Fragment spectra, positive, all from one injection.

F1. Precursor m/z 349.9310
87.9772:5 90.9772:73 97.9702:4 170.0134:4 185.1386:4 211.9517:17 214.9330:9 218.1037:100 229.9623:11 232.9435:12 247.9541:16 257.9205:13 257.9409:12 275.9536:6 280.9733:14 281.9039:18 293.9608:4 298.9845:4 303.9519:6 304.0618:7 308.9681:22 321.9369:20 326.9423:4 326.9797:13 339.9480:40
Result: Likely inorganic or metal-containing ion. Estimated probability 0.80. Retention time: 1.3 min.

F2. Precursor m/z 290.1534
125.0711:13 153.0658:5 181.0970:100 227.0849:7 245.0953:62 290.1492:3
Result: Tentative composition C12H24N3O3S+. Estimated probability 0.62. Retention time: 1.2 min.
Assigned peaks: m/z 245.0953 C10H17N2O3S+ (C2H7N lost); m/z 227.0849 C10H15N2O2S+ (C2H9NO lost); m/z 181.0970 C9H13N2O2+; m/z 153.0658 C7H9N2O2+; m/z 125.0711 C6H9N2O+

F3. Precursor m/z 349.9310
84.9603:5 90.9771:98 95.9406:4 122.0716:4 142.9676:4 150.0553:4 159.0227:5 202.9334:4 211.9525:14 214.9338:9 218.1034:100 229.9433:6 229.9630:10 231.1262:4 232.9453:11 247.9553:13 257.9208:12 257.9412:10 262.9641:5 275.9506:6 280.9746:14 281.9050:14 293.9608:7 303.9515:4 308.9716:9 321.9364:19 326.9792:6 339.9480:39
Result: Likely inorganic or metal-containing ion. Estimated probability 0.80. Retention time: 1.4 min.

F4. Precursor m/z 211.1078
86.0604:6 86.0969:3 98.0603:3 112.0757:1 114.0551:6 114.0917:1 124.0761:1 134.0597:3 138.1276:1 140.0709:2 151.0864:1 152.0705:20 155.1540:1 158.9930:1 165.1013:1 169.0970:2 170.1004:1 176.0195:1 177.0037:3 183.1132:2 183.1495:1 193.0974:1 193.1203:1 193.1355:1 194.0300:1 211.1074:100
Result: [M+H]+ of C10H14N2O3; best candidate, uncertain: CC(=O)NCc1c(CO)cnc(C)c1O. Estimated probability 0.55. Retention time: 1.3 min.
Assigned peaks: m/z 211.1074 C10H15N2O3+ precursor; m/z 193.0974 C10H13N2O2+ (H2O lost); m/z 183.1132 C9H15N2O2+ (CO lost); m/z 169.0970 C8H13N2O2+ (C2H2O lost); m/z 152.0705 C8H10NO2+ (C2H5NO lost); m/z 151.0864 C8H11N2O+ (C2H4O2 lost); m/z 140.0709 C7H10NO2+ (C3H5NO lost); m/z 134.0597 C8H8NO+ (C2H7NO2 lost); m/z 114.0551 C5H8NO2+ (C5H7NO lost); m/z 98.0603 C5H8NO+; m/z 86.0969 C5H12N+; m/z 86.0604 C4H8NO+
Possible structures for C10H14N2O3 [M+H]+ (probability): CC(=O)NCc1c(CO)cnc(C)c1O: 0.55; CC(=O)NCc1c(C)cc(C)n(O)c1=O: 0.04; none of these: 0.41

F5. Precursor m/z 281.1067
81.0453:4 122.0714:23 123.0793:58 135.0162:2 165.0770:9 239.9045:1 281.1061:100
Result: [M+H]+ of C12H16N4O2S; best candidate, uncertain: Cc1ncc(Cn2c(C)c(CCO)sc2=O)c(N)n1. Estimated probability 0.66. Retention time: 1.3 min.
Assigned peaks: m/z 281.1061 C12H17N4O2S+ precursor; m/z 165.0770 C7H9N4O+; m/z 123.0793 C6H9N3+•; m/z 122.0714 C6H8N3+; m/z 81.0453 C4H5N2+
Possible structures for C12H16N4O2S [M+H]+ (probability): Cc1ncc(Cn2c(C)c(CCO)sc2=O)c(N)n1: 0.66; none of these: 0.34

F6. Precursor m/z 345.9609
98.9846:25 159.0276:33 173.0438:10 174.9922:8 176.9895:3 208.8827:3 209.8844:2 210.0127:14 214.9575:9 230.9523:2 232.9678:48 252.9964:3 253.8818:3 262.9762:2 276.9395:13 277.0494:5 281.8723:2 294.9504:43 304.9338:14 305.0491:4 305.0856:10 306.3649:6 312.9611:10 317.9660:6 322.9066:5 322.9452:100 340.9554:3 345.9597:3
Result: Likely inorganic or metal-containing ion. Estimated probability 0.80. Retention time: 1.3 min.

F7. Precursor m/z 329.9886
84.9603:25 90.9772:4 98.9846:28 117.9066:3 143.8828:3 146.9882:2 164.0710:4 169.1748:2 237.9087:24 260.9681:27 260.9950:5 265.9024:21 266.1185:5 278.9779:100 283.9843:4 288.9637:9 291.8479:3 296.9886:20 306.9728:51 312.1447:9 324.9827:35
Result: Likely inorganic or metal-containing ion. Estimated probability 0.80. Retention time: 1.3 min.

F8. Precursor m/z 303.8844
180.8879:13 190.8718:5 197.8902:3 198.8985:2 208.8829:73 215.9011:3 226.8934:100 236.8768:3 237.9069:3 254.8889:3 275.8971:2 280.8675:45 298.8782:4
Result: Likely inorganic or metal-containing ion. Estimated probability 0.80. Retention time: 1.3 min.

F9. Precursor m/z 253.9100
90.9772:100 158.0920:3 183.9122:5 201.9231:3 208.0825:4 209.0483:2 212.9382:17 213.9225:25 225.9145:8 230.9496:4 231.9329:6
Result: Likely inorganic or metal-containing ion. Estimated probability 0.80. Retention time: 1.2 min.

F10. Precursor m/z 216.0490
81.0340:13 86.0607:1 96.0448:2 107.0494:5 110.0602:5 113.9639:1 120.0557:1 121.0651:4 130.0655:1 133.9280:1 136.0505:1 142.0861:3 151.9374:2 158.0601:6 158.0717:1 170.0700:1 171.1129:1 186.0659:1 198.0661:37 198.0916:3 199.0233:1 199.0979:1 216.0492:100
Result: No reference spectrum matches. Formula: undetermined. Low-mass fragments fit 110.0602 C6H8NO+, 96.0448 C5H6NO+, 81.0340 C5H5O+. Retention time: 1.3 min.

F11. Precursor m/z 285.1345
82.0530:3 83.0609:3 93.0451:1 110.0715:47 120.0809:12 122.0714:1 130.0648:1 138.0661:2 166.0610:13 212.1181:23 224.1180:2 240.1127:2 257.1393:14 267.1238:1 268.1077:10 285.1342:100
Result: [M+H]+ of C15H16N4O2; probably CYCLO(-HIS-PHE), O=C1NC(Cc2cnc[nH]2)C(=O)NC1Cc1ccccc1 or a near isomer. Class: Carboxylic acids and derivatives. Estimated probability 0.71. Retention time: 1.4 min.
Assigned peaks: m/z 285.1342 C15H17N4O2+ precursor; m/z 268.1077 C15H14N3O2+ (NH3 lost); m/z 257.1393 C14H17N4O+ (CO lost); m/z 240.1127 C14H14N3O+ (CH3NO lost); m/z 212.1181 C13H14N3+ (C2H3NO2 lost); m/z 166.0610 C7H8N3O2+; m/z 120.0809 C8H10N+; m/z 110.0715 C5H8N3+; m/z 83.0609 C4H7N2+
Possible structures (probability): CYCLO(-HIS-PHE), O=C1NC(Cc2cnc[nH]2)C(=O)NC1Cc1ccccc1 as [M+H]+: 0.71; Phe-his, NC(Cc1ccccc1)C(=O)NC(Cc1cnc[nH]1)C(=O)O as [M+H-H2O]+: 0.09; none of these: 0.20

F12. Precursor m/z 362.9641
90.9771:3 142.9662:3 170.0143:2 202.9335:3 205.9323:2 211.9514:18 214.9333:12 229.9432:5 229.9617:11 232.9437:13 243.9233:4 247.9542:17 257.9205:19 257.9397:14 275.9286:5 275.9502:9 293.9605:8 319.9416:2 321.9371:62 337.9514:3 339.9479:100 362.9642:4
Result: Likely inorganic or metal-containing ion. Estimated probability 0.80. Retention time: 1.3 min.

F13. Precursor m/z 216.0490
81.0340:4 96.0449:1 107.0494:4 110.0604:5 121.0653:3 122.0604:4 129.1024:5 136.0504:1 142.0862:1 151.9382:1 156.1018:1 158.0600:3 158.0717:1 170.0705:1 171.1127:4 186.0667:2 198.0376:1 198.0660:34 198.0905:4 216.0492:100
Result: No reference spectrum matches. Formula: undetermined. Low-mass fragments fit 110.0604 C6H8NO+, 81.0340 C5H5O+. Retention time: 1.4 min.

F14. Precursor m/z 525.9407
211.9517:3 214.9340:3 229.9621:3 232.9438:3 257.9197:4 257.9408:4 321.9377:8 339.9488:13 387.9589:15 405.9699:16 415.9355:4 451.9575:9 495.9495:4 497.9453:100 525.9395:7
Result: Likely inorganic or metal-containing ion. Estimated probability 0.80. Retention time: 1.3 min.

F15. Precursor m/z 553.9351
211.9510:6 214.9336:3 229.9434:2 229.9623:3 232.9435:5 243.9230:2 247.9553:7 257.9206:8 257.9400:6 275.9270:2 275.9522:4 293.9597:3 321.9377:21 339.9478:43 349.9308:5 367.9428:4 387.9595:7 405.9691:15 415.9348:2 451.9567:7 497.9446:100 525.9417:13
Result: Likely inorganic or metal-containing ion. Estimated probability 0.80. Retention time: 1.4 min.

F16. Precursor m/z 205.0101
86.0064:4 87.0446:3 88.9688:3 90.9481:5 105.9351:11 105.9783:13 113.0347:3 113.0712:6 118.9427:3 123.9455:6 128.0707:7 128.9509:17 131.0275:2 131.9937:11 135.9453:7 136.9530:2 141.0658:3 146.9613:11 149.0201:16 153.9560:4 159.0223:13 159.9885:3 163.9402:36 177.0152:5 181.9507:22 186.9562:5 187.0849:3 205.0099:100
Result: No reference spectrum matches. Formula: undetermined. Precursor loses CO to 177.0152. Retention time: 1.3 min.

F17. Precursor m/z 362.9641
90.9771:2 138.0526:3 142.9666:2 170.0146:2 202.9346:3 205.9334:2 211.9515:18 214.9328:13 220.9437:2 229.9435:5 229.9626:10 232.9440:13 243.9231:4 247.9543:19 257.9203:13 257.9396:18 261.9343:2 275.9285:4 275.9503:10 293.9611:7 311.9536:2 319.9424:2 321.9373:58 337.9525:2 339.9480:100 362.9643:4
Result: Likely inorganic or metal-containing ion. Estimated probability 0.80. Retention time: 1.3 min.

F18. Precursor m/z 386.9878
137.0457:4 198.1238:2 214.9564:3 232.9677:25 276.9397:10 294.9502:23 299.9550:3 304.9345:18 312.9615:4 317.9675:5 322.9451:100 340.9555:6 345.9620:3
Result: Likely inorganic or metal-containing ion. Estimated probability 0.80. Retention time: 1.4 min.

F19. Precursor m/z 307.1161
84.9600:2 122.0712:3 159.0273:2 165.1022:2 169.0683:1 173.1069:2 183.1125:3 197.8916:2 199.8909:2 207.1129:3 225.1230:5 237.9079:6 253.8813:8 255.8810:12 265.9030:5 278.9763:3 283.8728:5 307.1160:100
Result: The ion is C15H16N4NaO2+. Another ion of the same compound would help confirm this. Retention time: 1.3 min.

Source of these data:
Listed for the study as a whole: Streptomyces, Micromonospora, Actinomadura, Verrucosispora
Mass spectrometer: Q Exactive
Time: 7 days
Material: bacterial culture crude extract
Method: Q Exactive, C18, positive mode
Strain: PTE-061
Extract: ethyl acetate
Medium: medium A1
Project: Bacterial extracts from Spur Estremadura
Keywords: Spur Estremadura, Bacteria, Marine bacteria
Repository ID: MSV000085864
